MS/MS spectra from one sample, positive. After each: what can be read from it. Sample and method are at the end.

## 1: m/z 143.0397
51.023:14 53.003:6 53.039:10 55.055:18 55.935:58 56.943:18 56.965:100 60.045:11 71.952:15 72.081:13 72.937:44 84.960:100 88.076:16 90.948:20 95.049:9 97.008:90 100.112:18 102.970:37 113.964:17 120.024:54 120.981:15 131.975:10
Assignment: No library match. Formula: undetermined. Fragments with one fitting formula: 95.049 C6H7O+. Observed at 5.1 min.

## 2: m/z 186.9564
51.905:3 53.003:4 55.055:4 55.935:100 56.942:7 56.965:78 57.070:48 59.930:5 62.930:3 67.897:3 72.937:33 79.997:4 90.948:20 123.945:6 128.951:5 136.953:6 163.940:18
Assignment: Reads as inorganic or metal-containing ion. Estimated probability 0.80. Observed at 5.1 min.

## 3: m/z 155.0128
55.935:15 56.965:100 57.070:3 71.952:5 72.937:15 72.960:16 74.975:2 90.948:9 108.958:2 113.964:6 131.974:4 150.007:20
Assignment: Reads as inorganic or metal-containing ion. Estimated probability 0.80. Observed at 5.1 min.

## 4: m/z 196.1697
53.002:2[C3HO+] 55.018:2[C3H3O+] 55.055:21[C4H7+] 56.050:7[C3H6N+] 56.965:27 57.070:2[C4H9+] 66.042:2 67.054:16[C5H7+] 69.045:8 69.070:9[C5H9+] 72.960:3 79.054:7[C6H7+] 81.070:9[C6H9+] 83.060:3 84.044:8[C4H6NO+] 95.086:12[C7H11+] 110.071:4 138.066:12 150.007:10 168.018:2 168.853:2 196.170:100[C12H22NO+ precursor]
Assignment: The ion is C12H22NO+. Estimated probability 0.99. Observed at 5.1 min.

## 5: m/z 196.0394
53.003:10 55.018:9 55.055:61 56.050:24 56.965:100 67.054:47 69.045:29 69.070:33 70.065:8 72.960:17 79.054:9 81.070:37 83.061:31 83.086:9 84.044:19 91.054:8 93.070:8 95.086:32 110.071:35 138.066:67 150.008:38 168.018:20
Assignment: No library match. Formula: undetermined. Fragments with one fitting formula: 69.045 C3H5N2+, 56.050 C3H6N+, 55.055 C4H7+, 55.018 C3H3O+. Observed at 5.1 min.

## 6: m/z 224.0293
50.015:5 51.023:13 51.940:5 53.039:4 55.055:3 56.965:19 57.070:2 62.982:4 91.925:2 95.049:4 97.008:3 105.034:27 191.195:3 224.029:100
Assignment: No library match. Formula: undetermined. Observed at 5.1 min.

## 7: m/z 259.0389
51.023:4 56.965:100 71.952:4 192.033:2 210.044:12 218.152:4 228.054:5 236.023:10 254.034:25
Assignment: Likely calcium adduct ion: CaC11H11N2O3+. Estimated probability 0.60. Observed at 5.1 min.

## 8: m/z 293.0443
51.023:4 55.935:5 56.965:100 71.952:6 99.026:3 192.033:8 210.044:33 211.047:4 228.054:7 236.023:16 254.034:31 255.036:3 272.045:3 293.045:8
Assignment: Likely calcium adduct ion: CaC11H13N2O5+. Estimated probability 0.50. Observed at 5.1 min.

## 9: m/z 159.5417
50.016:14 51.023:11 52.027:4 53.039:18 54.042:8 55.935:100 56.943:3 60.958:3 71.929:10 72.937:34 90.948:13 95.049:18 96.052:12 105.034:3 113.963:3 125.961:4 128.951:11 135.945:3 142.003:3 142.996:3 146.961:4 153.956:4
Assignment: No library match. Formula: undetermined. Observed at 5.2 min.

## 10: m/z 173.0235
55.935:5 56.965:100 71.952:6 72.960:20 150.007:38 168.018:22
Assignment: Reads as inorganic or metal-containing ion. Estimated probability 0.80. Observed at 5.2 min.

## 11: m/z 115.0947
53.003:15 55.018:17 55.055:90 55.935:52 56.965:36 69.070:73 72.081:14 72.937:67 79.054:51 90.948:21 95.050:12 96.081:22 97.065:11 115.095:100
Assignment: Tentatively Caprolactam, OC1=NCCCCC1 (C6H11NO, [M+H]+). The selected precursor is its M+1 isotope peak. Estimated probability 0.67. Observed at 5.2 min.

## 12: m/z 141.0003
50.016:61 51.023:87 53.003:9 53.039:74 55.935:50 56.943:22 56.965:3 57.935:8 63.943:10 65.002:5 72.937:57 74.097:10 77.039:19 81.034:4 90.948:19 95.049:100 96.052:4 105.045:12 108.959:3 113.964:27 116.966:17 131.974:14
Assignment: The ion is C6H5O2S+. Some main peaks are unassigned, so the spectrum may be mixed. Observed at 5.2 min.

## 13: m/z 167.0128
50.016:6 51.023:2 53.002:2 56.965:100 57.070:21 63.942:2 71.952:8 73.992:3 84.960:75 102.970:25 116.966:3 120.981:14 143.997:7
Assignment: Reads as inorganic or metal-containing ion. Estimated probability 0.80. Observed at 5.2 min.

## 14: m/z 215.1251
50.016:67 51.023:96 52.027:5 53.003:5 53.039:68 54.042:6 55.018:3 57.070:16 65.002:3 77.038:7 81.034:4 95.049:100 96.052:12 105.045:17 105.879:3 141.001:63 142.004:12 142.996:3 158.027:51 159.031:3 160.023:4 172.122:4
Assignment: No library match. Ranked ion formulas (unconfirmed): C7H15N6O2+ (59% of fragment height). Fragments with one fitting formula: 105.045 C6H5N2+, 57.070 C4H9+. Observed at 5.2 min.

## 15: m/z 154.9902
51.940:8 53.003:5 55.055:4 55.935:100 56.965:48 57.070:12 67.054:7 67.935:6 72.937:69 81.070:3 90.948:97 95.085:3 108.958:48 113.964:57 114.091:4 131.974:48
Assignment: Reads as inorganic or metal-containing ion. Estimated probability 0.80. Observed at 5.2 min.

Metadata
Species: Homo sapiens
Acquired on: Q Exactive
Run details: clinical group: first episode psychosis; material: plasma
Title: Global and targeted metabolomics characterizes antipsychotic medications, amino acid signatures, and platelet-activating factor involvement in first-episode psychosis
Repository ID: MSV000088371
